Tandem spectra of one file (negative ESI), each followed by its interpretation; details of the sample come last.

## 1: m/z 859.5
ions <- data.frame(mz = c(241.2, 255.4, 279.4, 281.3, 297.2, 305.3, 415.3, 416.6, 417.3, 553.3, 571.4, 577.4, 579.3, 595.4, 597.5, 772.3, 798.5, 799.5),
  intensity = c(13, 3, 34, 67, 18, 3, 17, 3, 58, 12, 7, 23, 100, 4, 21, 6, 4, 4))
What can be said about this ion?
Tentative composition C45H80O13P-. This spectrum alone may not be enough to confirm it. (p = 0.83). Eluted at 4145 s. CE 35.

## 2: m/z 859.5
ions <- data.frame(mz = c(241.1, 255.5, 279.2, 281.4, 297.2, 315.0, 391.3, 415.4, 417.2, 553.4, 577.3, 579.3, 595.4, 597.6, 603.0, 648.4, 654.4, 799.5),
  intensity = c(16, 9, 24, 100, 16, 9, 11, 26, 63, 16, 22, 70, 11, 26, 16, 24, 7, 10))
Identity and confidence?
Tentative composition C45H80O13P-. This spectrum alone may not be enough to confirm it. (p = 0.78). Eluted at 3945 s. CE 35.

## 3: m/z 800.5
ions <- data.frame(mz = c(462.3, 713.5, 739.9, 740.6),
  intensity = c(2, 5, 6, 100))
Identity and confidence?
Tentative composition C43H79NO10P-. This spectrum alone may not be enough to confirm it. Eluted at 4193 s. CE 35.

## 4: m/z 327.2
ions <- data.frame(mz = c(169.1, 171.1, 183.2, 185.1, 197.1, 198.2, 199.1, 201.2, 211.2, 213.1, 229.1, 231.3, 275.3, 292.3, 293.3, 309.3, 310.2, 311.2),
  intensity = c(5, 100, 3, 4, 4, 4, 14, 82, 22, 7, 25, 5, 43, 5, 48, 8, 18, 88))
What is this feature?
Tentative composition C18H31O5-. This spectrum alone may not be enough to confirm it. Eluted at 4014 s. CE 35.

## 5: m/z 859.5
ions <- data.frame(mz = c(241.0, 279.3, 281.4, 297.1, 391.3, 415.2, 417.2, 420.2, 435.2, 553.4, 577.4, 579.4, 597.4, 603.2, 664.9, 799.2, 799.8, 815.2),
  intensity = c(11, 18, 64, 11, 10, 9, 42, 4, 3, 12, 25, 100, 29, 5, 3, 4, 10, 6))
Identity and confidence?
Tentative composition C45H80O13P-. This spectrum alone may not be enough to confirm it. (p = 0.83). Eluted at 4176 s. CE 35.

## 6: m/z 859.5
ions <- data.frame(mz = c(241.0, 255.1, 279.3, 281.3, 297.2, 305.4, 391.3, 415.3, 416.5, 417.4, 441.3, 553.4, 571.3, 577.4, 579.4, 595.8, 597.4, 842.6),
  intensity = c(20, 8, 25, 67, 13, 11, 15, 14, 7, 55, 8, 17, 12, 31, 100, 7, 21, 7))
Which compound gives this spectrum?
Tentative composition C45H80O13P-. This spectrum alone may not be enough to confirm it. (p = 0.81). Eluted at 4020 s. CE 35.

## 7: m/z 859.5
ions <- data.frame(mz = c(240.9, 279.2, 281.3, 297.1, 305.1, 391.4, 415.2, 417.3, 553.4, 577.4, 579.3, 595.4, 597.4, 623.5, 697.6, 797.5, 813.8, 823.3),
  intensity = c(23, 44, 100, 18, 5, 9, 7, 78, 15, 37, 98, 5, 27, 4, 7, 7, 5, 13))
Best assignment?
Tentative composition C45H80O13P-. This spectrum alone may not be enough to confirm it. Eluted at 4150 s. CE 35.

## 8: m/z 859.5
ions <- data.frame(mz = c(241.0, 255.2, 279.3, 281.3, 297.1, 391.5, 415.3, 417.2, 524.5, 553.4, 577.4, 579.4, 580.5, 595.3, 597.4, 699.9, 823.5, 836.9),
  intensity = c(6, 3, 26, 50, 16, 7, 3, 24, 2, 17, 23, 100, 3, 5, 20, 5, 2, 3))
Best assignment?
Tentative composition C45H80O13P-. This spectrum alone may not be enough to confirm it. (p = 0.83). Eluted at 4179 s. CE 35.

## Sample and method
Listed for the study as a whole: food metagenome, blank sample
Mass spectrometer: LTQ-FT (Thermo Fisher Scientific)
Sample metadata: organism: food metagenome; food: Bread
Study: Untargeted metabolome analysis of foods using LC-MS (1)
